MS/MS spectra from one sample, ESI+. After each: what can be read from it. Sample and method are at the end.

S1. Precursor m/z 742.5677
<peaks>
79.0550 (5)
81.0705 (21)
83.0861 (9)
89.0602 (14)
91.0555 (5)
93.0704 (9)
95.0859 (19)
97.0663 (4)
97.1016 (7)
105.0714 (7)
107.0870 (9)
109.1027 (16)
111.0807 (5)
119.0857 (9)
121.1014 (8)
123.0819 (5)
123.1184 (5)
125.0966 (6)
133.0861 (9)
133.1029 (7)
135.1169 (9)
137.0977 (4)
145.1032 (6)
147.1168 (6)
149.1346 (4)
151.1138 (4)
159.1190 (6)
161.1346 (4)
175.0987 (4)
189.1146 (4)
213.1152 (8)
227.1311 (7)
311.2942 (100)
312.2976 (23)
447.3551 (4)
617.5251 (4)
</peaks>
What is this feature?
[M+NH4]+ of C38H76O12; a weak lead is CCCCCCCCCCCCCCCCCC(=O)OCCOCCOCCOCCOCCOCCOCCOCCOCCOCCO or something close to it. Class: Fatty Acyls. A better scan would help confirm this. Elutes at 358 s.
Chance of each structure for C38H76O12 [M+NH4]+: CCCCCCCCCCCCCCCCCC(=O)OCCOCCOCCOCCOCCOCCOCCOCCOCCOCCO: 60%; other: 40%
Assigned peaks: 311.2942 C20H39O2+; 147.1168 C11H15+; 125.0966 C8H13O+; 119.0857 C9H11+; 111.0807 C7H11O+; 97.1016 C7H13+; 95.0859 C7H11+; 93.0704 C7H9+; 89.0602 C4H9O2+; 83.0861 C6H11+; 81.0705 C6H9+; 79.0550 C6H7+

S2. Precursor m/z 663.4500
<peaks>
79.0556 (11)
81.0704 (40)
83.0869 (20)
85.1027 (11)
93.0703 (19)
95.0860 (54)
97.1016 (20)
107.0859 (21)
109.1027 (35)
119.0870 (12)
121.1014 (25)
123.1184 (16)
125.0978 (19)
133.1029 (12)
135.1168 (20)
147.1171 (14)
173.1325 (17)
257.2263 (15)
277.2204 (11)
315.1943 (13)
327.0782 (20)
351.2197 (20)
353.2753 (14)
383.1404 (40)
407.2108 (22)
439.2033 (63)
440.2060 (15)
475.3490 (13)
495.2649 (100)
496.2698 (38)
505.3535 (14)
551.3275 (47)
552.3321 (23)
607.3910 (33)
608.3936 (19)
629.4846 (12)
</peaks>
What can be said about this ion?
Best ion formula, uncertain: C42H64O4P+. A better scan would help confirm this. Elutes at 359 s.
Chance of each structure for C42H63O4P [M+H]+: Tris(2,4-di-tert-butylphenyl)phosphate, CC(C)(C)c1ccc(OP(=O)(Oc2ccc(C(C)(C)C)cc2C(C)(C)C)Oc2ccc(C(C)(C)C)cc2C(C)(C)C)c(C(C)(C)C)c1: 38%; other: 62%
Assigned peaks: 607.3910 C38H56O4P+ (C4H8 lost); 551.3275 C34H48O4P+; 495.2649 C30H40O4P+; 439.2033 C26H32O4P+; 383.1404 C22H24O4P+; 327.0782 C18H16O4P+; 257.2263 C19H29+; 173.1325 C13H17+; 147.1171 C11H15+; 107.0859 C8H11+; 97.1016 C7H13+; 95.0860 C7H11+; 93.0703 C7H9+; 81.0704 C6H9+

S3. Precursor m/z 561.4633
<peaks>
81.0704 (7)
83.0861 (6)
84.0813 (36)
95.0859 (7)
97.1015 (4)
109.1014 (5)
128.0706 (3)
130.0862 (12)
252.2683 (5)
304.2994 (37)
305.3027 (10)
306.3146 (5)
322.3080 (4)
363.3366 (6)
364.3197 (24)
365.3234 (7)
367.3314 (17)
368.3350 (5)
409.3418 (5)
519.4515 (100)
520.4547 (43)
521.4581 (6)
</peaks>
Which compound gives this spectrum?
Mass differences fit C2H2O to 519.4515. Low-mass fragments fit 109.1014 C8H13+, 95.0859 C7H11+, 84.0813 C5H10N+, 83.0861 C6H11+, 81.0704 C6H9+. Commonly read as 84.0813 (lysine or pipecolate immonium), though other structures fit. No confident formula. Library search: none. Elutes at 359 s.

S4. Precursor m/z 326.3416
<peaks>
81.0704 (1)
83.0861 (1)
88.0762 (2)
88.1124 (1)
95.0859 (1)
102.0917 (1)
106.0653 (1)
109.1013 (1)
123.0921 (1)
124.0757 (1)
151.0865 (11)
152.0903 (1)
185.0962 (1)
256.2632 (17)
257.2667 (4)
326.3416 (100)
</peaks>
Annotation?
Likely amylamine-C16:0, CCCCCCCCCCCCCCCC(=O)NCCCCC or a close isomer (C21H43NO, [M+H]+). Elutes at 360 s.
Assigned peaks: 326.3416 C21H44NO+ precursor; 256.2632 C16H34NO+ (C5H10 lost); 109.1013 C8H13+; 102.0917 C5H12NO+; 95.0859 C7H11+; 88.1124 C5H14N+; 88.0762 C4H10NO+; 81.0704 C6H9+

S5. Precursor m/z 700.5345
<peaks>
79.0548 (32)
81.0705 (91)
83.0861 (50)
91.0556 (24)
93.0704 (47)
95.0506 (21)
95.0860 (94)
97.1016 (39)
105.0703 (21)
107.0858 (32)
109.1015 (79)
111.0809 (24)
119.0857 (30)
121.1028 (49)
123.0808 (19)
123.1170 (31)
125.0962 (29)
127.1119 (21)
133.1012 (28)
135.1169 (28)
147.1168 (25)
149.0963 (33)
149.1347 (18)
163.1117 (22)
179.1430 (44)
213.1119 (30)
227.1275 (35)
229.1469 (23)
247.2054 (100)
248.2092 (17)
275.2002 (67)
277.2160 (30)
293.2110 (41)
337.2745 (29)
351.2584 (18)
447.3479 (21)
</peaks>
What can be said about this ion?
Ranked ion formulas (unconfirmed): C39H74NO9+ 0.56. Top candidate: [M+H]+ of C39H73NO9. Under C39H74NO9+: assigned ions: 337.2745 C21H37O3+, 293.2110 C18H29O3+, 277.2160 C18H29O2+, 275.2002 C18H27O2+, 247.2054 C17H27O+, 227.1275 C12H19O4+, 213.1119 C11H17O4+, 179.1430 C12H19O+, 163.1117 C11H15O+, 149.0963 C10H13O+, 147.1168 C11H15+, 127.1119 C8H15O+, 125.0962 C8H13O+, 123.1170 C9H15+, 123.0808 C8H11O+, 119.0857 C9H11+, 111.0809 C7H11O+, 109.1015 C8H13+, 107.0858 C8H11+, 105.0703 C8H9+, 97.1016 C7H13+, 95.0860 C7H11+, 93.0704 C7H9+, 83.0861 C6H11+, 81.0705 C6H9+, 79.0548 C6H7+. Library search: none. Elutes at 360 s.

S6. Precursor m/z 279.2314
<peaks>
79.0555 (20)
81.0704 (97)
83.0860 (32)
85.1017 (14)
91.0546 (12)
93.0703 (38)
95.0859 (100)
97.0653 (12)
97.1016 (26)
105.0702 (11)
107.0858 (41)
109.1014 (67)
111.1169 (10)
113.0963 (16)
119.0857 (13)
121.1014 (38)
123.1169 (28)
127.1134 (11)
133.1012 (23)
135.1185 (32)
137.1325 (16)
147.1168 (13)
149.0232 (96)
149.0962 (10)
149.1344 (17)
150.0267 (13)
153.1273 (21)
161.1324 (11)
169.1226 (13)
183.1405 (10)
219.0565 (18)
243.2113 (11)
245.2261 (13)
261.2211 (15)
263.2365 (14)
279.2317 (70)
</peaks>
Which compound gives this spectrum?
The ion is C18H31O2+. Elutes at 360 s.
Assigned peaks: 279.2317 C18H31O2+ precursor; 261.2211 C18H29O+ (H2O lost); 243.2113 C18H27+ (2 H2O lost); 169.1226 C10H17O2+; 161.1324 C12H17+; 153.1273 C10H17O+; 149.0962 C10H13O+; 147.1168 C11H15+; 137.1325 C10H17+; 123.1169 C9H15+; 119.0857 C9H11+; 113.0963 C7H13O+; 111.1169 C8H15+; 109.1014 C8H13+; 107.0858 C8H11+; 105.0702 C8H9+; 97.1016 C7H13+; 97.0653 C6H9O+; 95.0859 C7H11+; 93.0703 C7H9+; 91.0546 C7H7+; 85.1017 C6H13+; 83.0860 C6H11+; 81.0704 C6H9+

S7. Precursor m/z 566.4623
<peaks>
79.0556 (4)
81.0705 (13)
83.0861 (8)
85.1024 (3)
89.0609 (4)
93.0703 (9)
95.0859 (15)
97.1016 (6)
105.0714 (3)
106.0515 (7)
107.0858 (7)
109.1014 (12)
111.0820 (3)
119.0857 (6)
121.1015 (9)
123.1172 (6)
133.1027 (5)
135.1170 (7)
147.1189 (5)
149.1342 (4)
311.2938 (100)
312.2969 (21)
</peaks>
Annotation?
Low-mass fragments fit 123.1172 C9H15+, 119.0857 C9H11+, 109.1014 C8H13+, 107.0858 C8H11+, 97.1016 C7H13+, 95.0859 C7H11+, 93.0703 C7H9+, 83.0861 C6H11+, 81.0705 C6H9+. No confident formula. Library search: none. Elutes at 360 s.

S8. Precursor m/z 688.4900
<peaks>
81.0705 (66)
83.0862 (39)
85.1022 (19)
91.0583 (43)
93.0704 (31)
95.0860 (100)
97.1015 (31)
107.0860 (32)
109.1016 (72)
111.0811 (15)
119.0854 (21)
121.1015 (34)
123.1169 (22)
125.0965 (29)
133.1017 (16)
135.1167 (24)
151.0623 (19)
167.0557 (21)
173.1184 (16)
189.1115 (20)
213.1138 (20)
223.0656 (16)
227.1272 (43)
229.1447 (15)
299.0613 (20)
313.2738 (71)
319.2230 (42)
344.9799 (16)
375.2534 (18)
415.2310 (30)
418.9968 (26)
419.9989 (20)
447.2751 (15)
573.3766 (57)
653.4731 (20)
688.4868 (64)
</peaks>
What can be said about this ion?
Low-mass fragments fit 173.1184 C9H17O3+, 123.1169 C9H15+, 119.0854 C9H11+, 111.0811 C7H11O+, 109.1016 C8H13+, 107.0860 C8H11+, 97.1015 C7H13+, 95.0860 C7H11+, 93.0704 C7H9+, 85.1022 C6H13+, 83.0862 C6H11+, 81.0705 C6H9+. No confident formula. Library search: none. Elutes at 360 s.

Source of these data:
Study organism: Homo sapiens
Instrument: Q Exactive
Preparation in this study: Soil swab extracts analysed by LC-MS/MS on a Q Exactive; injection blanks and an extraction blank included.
This injection: setting: pine forest; time: 14 days since placement; health: post rupture; treatment: corpse decomposition; material: soil beneath corpse left hip
Study: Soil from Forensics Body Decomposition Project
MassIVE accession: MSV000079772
